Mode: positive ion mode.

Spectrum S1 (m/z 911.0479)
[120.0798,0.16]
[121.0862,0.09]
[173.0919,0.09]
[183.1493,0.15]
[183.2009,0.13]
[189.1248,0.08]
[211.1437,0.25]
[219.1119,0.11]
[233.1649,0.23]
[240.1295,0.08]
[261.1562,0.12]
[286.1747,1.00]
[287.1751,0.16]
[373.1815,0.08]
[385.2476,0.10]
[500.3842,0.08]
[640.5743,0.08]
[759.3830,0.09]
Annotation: Low-mass fragments fit 173.0919 C7H13N2O3+, 121.0862 C5H13O3+. Elutes at 3.7 min.

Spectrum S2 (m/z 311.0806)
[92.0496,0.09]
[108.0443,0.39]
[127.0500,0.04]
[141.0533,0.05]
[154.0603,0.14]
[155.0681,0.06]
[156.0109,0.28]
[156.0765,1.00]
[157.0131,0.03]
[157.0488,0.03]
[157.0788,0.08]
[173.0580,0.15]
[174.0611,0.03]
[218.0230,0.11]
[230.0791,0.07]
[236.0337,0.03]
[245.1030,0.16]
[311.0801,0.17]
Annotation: Fragment formulas: 156.0765 C6H10N3O2+, 108.0443 C6H6NO+. [M+H]+ of C12H14N4O4S, probably Sulfadimethoxine, COc1cc(NS(=O)(=O)c2ccc(N)cc2)nc(OC)n1. Class: Benzene and substituted derivatives. Elutes at 3.9 min.
Possible structures for C12H14N4O4S [M+H]+ (probability): Sulfadimethoxine, COc1cc(NS(=O)(=O)c2ccc(N)cc2)nc(OC)n1, p=0.78; sulphamoprine, COc1cc(OC)nc(NS(=O)(=O)c2ccc(N)cc2)n1, p=0.09; Sulfadoxine, COc1ncnc(NS(=O)(=O)c2ccc(N)cc2)c1OC, p=0.05; something else, p=0.08

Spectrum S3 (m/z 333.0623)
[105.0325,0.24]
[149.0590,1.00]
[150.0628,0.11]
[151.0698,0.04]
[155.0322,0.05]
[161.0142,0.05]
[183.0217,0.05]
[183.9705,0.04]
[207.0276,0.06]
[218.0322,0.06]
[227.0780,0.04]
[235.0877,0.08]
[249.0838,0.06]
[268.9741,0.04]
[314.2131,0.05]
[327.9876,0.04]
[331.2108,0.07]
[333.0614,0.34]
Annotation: [M+Na]+ of C12H14N4O4S, probably Sulfadimethoxine, COc1cc(NS(=O)(=O)c2ccc(N)cc2)nc(OC)n1. Class: Benzene and substituted derivatives. This ion alone may not settle the call. Elutes at 3.9 min.

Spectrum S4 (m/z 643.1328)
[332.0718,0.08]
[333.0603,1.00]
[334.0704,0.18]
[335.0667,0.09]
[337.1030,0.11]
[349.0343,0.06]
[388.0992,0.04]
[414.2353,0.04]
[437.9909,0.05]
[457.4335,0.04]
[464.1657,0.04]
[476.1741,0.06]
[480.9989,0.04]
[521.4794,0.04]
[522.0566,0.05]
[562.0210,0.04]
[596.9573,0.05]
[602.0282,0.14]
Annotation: Tentative composition C24H28N8NaO8S2+. A better scan would help confirm this. Elutes at 3.9 min.

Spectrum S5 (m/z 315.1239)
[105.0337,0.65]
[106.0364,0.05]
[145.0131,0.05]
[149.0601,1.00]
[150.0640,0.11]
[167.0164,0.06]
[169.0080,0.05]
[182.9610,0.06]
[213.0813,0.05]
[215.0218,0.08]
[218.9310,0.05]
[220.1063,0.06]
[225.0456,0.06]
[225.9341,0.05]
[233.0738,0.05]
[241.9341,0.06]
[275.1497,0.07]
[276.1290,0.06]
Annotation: Fragments: 149.0601 C9H9O2+, 105.0337 C7H5O+. [M+H]+ of C18H18O5; probably Diethylene glycol dibenzoate, O=C(OCCOCCOC(=O)c1ccccc1)c1ccccc1 or a near isomer. Elutes at 4.2 min.
Possible structures for C18H18O5 [M+H]+ (probability): Diethylene glycol dibenzoate, O=C(OCCOCCOC(=O)c1ccccc1)c1ccccc1, p=0.44; something else, p=0.56

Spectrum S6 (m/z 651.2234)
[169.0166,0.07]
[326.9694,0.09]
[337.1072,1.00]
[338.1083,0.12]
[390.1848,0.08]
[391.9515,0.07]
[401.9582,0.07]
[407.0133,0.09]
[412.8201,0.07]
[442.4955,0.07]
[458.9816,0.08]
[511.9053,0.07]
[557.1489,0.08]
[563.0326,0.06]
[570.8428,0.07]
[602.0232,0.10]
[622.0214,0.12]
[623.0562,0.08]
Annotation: Tentative composition C36H36NaO10+. A better scan would help confirm this. Elutes at 4.6 min.

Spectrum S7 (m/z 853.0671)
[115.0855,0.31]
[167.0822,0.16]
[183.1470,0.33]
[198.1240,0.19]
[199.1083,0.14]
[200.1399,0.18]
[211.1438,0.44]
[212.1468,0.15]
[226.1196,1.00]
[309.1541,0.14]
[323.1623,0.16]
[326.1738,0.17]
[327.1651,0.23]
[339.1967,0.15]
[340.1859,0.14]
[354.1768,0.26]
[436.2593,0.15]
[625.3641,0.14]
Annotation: No confident match or formula. Elutes at 5.1 min.

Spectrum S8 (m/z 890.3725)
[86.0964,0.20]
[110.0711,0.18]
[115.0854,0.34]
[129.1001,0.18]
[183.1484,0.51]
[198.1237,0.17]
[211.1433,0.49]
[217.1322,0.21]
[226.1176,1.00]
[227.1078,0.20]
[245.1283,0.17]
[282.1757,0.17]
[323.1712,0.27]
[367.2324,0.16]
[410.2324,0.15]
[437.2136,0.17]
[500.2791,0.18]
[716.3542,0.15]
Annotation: Low-mass fragments fit 110.0711 C5H8N3+, 86.0964 C5H12N+. Often a marker: 110.0711 (histidine immonium), 86.0964 (leucine or isoleucine immonium); isomers are possible. Elutes at 5.1 min.

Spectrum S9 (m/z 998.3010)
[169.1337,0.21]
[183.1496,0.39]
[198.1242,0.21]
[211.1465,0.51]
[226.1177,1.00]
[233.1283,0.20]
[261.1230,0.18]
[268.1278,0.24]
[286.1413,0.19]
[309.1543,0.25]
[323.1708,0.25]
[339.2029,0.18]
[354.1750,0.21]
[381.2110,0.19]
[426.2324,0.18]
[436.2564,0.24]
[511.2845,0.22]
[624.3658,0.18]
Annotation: Low-mass fragments fit 169.1337 C9H17N2O+. Elutes at 5.2 min.

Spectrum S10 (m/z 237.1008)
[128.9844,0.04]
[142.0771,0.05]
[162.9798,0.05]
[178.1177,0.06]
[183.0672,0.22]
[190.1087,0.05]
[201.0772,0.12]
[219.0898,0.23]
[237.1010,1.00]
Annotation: Tentative composition C15H13N2O+. A better scan would help confirm this. Elutes at 5.2 min.

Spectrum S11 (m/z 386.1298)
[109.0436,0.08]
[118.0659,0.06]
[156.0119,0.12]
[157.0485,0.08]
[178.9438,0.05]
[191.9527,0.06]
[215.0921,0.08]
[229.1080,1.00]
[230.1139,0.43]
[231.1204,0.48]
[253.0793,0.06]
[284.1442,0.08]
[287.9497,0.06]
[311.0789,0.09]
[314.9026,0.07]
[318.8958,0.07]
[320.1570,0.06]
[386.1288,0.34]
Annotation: Ion C18H20N5O3S+, likely [M+H]+ of C18H19N5O3S; structure open. A better scan would help confirm this. Elutes at 5.4 min.
Possible structures for C18H19N5O3S [M+H]+ (probability): COc1ccc(C)c(Nc2nccnc2NS(=O)(=O)c2cccc(N)c2)c1, p=0.13; something else, p=0.87

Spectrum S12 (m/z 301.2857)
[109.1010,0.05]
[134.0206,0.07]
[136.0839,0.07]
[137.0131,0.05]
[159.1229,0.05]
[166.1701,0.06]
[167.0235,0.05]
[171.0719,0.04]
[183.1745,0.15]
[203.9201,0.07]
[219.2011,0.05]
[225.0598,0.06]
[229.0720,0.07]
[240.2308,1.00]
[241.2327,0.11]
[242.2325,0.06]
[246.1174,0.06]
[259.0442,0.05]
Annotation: Tentative composition C17H37N2O2+. A better scan would help confirm this. Elutes at 5.4 min.

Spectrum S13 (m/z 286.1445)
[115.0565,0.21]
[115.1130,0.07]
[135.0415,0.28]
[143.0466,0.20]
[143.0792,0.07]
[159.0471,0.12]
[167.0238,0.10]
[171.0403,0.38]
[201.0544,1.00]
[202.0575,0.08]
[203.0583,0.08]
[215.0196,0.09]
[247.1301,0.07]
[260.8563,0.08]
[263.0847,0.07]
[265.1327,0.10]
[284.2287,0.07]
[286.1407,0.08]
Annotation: The ion is C17H20NO3+. A better scan would help confirm this. Some main peaks are unassigned, so the spectrum may be mixed. Elutes at 5.5 min.

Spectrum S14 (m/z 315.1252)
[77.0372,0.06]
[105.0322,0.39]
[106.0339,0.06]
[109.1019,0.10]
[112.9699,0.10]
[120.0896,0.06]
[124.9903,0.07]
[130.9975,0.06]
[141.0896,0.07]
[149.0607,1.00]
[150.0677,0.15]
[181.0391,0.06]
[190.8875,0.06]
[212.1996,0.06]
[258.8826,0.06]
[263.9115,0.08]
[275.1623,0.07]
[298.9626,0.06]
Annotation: Low-mass fragments fit 109.1019 C8H13+. Elutes at 5.8 min.

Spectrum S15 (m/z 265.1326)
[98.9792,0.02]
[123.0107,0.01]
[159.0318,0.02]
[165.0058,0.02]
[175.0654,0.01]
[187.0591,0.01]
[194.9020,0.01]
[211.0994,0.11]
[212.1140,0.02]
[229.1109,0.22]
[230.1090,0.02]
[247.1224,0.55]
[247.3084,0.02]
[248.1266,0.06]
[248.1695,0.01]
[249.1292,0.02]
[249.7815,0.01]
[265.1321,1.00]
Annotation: Tentative composition C17H17N2O+. A better scan would help confirm this. Elutes at 6.1 min.

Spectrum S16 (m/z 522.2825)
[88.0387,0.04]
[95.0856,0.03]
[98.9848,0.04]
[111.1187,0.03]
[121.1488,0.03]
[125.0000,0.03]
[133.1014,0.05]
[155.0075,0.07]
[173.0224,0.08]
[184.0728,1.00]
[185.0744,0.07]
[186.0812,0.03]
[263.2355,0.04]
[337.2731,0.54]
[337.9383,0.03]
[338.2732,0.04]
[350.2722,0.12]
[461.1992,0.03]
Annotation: Main product ions: 337.2731 C21H37O3+, 184.0728 C5H15NO4P+, 133.1014 C10H13+. A weak lead: LPS 18:2, C24H44NO9P, [M+H]+. Elutes at 6.3 min.

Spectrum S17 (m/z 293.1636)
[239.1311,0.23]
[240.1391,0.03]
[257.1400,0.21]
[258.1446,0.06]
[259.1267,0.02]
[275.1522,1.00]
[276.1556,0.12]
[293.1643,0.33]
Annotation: Neutral losses: H2O to 275.1522, 3 H2O to 239.1311. Elutes at 6.9 min.

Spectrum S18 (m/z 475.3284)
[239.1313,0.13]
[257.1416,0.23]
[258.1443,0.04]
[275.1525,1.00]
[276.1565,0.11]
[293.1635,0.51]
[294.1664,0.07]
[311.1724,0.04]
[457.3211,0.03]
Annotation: Candidate ion formulas, none certain: C26H43N4O4+ (77% of fragment height); C29H44N2NaO2+ (76% of fragment height). Elutes at 7.0 min.

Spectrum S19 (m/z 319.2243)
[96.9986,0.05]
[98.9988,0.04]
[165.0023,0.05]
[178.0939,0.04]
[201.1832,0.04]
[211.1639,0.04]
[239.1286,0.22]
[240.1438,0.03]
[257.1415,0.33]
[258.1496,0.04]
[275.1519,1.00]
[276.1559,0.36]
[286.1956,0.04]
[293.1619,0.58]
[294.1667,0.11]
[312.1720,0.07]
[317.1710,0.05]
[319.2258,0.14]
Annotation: The ion is C18H32NaO3+. This ion alone may not settle the call. Some main peaks are unassigned, so the spectrum may be mixed. Elutes at 7.0 min.

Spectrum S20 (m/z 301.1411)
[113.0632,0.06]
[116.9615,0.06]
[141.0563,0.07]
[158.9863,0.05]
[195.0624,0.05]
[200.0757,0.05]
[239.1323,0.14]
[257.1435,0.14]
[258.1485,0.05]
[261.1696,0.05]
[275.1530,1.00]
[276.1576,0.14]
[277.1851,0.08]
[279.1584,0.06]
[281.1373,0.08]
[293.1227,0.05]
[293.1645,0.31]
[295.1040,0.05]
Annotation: The ion is C16H22NaO4+. This ion alone may not settle the call. Some main peaks are unassigned, so the spectrum may be mixed. Elutes at 7.0 min.

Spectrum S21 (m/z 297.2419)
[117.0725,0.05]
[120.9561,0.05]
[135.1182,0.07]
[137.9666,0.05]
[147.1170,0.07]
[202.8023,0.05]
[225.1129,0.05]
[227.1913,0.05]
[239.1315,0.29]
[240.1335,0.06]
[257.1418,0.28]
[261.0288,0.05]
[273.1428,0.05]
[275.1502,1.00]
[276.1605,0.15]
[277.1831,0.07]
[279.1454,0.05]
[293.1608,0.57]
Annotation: Tentative composition C18H33O3+. A better scan would help confirm this. Some main peaks are unassigned, so the spectrum may be mixed. Elutes at 7.1 min.

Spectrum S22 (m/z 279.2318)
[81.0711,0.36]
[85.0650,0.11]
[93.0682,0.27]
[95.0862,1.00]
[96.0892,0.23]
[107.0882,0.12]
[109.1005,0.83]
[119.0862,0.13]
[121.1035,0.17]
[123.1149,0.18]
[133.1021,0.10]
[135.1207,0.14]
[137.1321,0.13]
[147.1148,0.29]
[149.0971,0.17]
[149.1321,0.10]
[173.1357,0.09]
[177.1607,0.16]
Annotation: The ion is C18H31O2+. A better scan would help confirm this. Elutes at 7.7 min.

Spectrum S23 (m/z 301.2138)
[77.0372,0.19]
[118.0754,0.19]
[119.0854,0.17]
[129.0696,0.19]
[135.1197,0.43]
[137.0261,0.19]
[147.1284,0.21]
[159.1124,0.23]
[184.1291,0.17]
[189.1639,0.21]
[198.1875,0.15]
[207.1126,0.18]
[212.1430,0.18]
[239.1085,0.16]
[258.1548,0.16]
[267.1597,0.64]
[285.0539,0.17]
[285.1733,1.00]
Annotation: Tentative composition C18H30NaO2+. A better scan would help confirm this. Some main peaks are unassigned, so the spectrum may be mixed. Elutes at 7.7 min.

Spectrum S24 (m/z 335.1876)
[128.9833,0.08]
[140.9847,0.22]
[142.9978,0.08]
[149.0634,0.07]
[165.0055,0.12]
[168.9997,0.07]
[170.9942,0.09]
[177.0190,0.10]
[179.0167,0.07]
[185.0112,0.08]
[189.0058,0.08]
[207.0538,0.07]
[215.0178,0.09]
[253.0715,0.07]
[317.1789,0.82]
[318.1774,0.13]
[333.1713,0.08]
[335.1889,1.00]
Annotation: Candidate ion formulas, none certain: C16H31O5S+ (43% of fragment height). Elutes at 7.7 min.

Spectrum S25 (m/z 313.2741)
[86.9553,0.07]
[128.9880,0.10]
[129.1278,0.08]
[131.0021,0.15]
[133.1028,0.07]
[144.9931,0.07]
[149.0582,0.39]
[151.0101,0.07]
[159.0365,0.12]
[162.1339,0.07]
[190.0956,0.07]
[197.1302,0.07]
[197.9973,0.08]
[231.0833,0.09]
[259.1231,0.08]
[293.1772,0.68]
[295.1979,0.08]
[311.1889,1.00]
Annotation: Tentative composition C19H37O3+. This ion alone may not settle the call. Some main peaks are unassigned, so the spectrum may be mixed. Elutes at 7.9 min.

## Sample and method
Organism or sample type: Homo sapiens
Acquired on: maXis
Clinical group: healthy
Extract: methanol-water (4:1)
Method: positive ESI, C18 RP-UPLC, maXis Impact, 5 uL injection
Material: breast milk
